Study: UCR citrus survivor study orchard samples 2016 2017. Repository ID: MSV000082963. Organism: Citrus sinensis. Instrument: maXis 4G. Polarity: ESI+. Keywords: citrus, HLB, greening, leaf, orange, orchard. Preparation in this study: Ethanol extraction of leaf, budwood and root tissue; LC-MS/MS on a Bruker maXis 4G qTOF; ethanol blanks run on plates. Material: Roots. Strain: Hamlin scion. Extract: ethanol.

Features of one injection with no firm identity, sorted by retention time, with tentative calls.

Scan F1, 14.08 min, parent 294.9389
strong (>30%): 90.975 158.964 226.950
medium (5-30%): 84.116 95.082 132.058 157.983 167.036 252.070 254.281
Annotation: Likely salt cluster ion: C4O4F6Na3+. Estimated probability 0.97.

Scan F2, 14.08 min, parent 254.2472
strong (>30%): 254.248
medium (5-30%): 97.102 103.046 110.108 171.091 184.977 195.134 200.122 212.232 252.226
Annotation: The ion is C16H32NO+. This scan alone may not settle the call.

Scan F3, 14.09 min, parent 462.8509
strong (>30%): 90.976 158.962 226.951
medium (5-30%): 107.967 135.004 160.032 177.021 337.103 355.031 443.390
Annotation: Reads as inorganic or metal-containing ion. This scan alone may not settle the call. Estimated probability 0.69.

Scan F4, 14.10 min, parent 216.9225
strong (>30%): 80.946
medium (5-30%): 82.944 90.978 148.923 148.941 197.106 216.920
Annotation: Likely salt cluster ion: C2O2ClF3Na3+. Estimated probability 0.97.

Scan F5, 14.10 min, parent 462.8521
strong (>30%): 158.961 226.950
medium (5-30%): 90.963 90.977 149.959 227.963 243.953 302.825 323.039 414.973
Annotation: Reads as inorganic or metal-containing ion. This scan alone may not settle the call. Estimated probability 0.77.

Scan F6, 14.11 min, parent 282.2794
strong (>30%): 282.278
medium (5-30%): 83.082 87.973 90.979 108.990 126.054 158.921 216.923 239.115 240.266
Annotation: Best ion formula, uncertain: C18H36NO+.

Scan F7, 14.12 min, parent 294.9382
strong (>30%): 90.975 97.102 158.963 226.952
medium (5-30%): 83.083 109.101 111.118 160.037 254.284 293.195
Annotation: Reads as inorganic or metal-containing ion. Estimated probability 0.80.

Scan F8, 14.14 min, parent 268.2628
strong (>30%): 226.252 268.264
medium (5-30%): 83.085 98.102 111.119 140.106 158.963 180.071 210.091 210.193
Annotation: Best ion formula, uncertain: C17H34NO+.

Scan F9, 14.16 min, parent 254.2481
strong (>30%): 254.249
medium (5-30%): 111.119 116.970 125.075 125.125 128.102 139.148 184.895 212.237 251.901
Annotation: Best ion formula, uncertain: C16H32NO+.

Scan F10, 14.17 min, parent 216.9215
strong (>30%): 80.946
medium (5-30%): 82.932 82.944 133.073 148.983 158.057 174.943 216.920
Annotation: Likely salt cluster ion: C2O2ClF3Na3+. This scan alone may not settle the call. Estimated probability 0.95.

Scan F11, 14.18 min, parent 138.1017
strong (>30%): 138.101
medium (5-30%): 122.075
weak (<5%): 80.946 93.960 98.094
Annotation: The ion is C7H12N3+. This scan alone may not settle the call.

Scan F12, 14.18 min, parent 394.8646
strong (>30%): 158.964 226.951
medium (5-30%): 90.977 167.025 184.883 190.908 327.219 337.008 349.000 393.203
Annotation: Reads as inorganic or metal-containing ion. Estimated probability 0.80.

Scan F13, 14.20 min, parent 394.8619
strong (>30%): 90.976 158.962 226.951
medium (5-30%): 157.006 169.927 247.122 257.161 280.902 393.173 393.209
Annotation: Reads as inorganic or metal-containing ion. Estimated probability 0.80.

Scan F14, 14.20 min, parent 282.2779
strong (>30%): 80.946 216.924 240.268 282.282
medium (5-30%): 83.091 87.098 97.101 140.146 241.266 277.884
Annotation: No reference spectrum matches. No formula scored well. Losses from the precursor: C2H2O to 240.268. Small ions: 97.101 C7H13+.

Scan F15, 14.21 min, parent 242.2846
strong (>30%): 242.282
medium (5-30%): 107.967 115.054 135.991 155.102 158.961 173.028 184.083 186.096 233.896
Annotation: Best ion formula, uncertain: C16H36N+.

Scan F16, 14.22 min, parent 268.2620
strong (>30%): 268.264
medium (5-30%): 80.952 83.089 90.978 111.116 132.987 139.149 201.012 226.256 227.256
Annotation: The ion is C17H34NO+. This scan alone may not settle the call.

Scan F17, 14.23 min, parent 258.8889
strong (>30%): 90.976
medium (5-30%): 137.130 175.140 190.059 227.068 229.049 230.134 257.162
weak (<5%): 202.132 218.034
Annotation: Likely salt cluster ion: CH5O4Cl2Na3K+. This scan alone may not settle the call. Estimated probability 0.94.

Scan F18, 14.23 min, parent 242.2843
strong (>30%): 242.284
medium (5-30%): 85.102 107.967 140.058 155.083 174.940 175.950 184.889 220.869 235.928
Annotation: Best ion formula, uncertain: C16H36N+.

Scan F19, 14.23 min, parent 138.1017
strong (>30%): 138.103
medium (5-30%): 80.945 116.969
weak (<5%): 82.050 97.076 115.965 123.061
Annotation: Best ion formula, uncertain: C7H12N3+. This scan alone may not settle the call.

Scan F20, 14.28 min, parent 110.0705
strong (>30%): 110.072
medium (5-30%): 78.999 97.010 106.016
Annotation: Likely formula C5H7N3 ([M+H]+, ion C5H8N3+).

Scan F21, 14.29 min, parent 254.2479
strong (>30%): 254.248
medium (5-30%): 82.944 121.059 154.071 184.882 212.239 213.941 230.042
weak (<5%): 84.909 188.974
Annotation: Best ion formula, uncertain: C16H32NO+.

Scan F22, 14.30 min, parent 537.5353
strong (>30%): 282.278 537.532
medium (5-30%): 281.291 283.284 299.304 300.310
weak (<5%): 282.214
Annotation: [M+H]+ of C34H68N2O2; a weak lead is N-[2-(hexadecanoylamino)ethyl]hexadecanamide, CCCCCCCCCCCCCCCC(=O)NCCNC(=O)CCCCCCCCCCCCCCC or something close to it. Likely class: Fatty Acyls. This scan alone may not settle the call. Estimated probability 0.67.
Candidates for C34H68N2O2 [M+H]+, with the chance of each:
  N-[2-(hexadecanoylamino)ethyl]hexadecanamide, CCCCCCCCCCCCCCCC(=O)NCCNC(=O)CCCCCCCCCCCCCCC (0.67)
  not listed (0.33)
Peaks:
  537.532 C34H69N2O2+ precursor
  299.304 C18H39N2O+
  282.278 C18H36NO+

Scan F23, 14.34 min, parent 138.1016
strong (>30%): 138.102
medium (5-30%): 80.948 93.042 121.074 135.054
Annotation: The ion is C7H12N3+. This scan alone may not settle the call.

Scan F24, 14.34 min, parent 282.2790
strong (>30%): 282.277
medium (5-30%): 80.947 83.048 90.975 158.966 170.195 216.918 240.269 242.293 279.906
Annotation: Best ion formula, uncertain: C18H36NO+.

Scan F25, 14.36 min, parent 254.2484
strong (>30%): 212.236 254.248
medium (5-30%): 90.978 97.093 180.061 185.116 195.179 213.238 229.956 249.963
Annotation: The ion is C16H32NO+. This scan alone may not settle the call.

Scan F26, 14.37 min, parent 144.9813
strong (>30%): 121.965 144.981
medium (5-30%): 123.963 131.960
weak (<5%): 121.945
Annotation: Reads as inorganic or metal-containing ion. Estimated probability 0.80.

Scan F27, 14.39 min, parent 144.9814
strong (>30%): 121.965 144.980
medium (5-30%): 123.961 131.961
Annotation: Reads as inorganic or metal-containing ion. Estimated probability 0.80.

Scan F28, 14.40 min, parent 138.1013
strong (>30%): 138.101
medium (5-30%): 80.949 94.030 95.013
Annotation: Best ion formula, uncertain: C7H12N3+. This scan alone may not settle the call.

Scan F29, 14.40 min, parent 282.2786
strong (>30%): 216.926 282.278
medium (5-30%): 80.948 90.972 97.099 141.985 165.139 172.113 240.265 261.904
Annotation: The ion is C18H36NO+. This scan alone may not settle the call.

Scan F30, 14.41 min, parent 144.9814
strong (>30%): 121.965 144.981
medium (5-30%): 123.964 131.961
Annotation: Reads as inorganic or metal-containing ion. Estimated probability 0.80.
